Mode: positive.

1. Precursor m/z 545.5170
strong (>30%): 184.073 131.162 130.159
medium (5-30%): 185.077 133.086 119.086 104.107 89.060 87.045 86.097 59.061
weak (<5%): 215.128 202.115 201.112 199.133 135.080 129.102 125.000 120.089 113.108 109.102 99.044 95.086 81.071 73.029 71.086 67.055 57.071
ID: Fragments with one fitting formula: 89.060 C4H9O2+, 86.097 C5H12N+, 59.061 C2H7N2+. Formula: undetermined. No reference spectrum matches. Collision energy 25.

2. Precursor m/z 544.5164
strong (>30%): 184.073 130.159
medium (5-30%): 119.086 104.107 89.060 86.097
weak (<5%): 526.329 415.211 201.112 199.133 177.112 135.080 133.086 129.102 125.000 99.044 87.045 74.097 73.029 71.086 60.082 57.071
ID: Fragments with one fitting formula: 104.107 C5H14NO+, 89.060 C4H9O2+, 86.097 C5H12N+. Formula: undetermined. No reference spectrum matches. Collision energy 25.

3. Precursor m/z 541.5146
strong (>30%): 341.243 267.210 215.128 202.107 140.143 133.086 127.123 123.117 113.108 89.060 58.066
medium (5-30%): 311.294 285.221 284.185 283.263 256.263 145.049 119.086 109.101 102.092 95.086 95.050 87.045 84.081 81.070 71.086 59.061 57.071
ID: Fragments with one fitting formula: 89.060 C4H9O2+, 81.070 C6H9+, 58.066 C3H8N+. Possible markers: 89.060 (polyethylene glycol unit). Formula: undetermined. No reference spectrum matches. Collision energy 25.

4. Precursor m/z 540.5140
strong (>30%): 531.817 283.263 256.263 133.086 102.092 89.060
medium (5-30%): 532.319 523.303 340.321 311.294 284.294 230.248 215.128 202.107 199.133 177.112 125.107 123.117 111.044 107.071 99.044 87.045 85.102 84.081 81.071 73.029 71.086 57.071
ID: Fragments with one fitting formula: 102.092 C5H12NO+, 89.060 C4H9O2+, 87.045 C4H7O2+. Possible markers: 89.060 (polyethylene glycol unit). Formula: undetermined. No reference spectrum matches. Collision energy 25.

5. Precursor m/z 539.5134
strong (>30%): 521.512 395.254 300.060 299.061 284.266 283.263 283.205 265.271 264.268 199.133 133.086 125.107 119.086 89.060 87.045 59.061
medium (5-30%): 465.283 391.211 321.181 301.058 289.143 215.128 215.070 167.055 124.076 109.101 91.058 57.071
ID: Fragments with one fitting formula: 89.060 C4H9O2+, 87.045 C4H7O2+, 59.061 C2H7N2+. Possible markers: 89.060 (polyethylene glycol unit). Formula: undetermined. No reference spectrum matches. Collision energy 25.

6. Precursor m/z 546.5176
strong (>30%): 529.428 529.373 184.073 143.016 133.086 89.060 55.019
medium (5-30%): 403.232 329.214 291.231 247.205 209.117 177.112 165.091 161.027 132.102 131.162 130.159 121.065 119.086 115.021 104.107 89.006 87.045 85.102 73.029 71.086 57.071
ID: Fragments with one fitting formula: 89.060 C4H9O2+, 71.086 C5H11+, 55.019 C3H3O+. Possible markers: 89.060 (polyethylene glycol unit). Formula: undetermined. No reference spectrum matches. Collision energy 25.

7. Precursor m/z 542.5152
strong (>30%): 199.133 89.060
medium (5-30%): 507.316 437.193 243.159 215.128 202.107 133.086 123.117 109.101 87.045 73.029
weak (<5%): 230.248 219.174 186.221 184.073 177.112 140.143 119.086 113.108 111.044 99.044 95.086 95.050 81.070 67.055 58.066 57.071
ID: Tentative composition C33H68NO4+. This spectrum alone may not be enough to confirm it. Collision energy 25.

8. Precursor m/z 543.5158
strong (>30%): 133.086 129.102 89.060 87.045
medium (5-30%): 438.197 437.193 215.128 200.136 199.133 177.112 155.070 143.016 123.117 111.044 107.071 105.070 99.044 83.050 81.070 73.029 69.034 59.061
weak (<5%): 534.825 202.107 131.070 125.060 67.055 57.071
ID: Fragments with one fitting formula: 105.070 C8H9+, 89.060 C4H9O2+, 87.045 C4H7O2+. Possible markers: 89.060 (polyethylene glycol unit). Formula: undetermined. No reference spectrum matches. Collision energy 25.

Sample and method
Organism or sample type: Mus musculus
Instrument: Thermo Q Exactive Plus Orbitrap
Run details: time: 12 weeks; material: liver; treatment: vehicle (PBS); chromatography: None (Direct infusion); condition: PBS; sample source: Liver
Title: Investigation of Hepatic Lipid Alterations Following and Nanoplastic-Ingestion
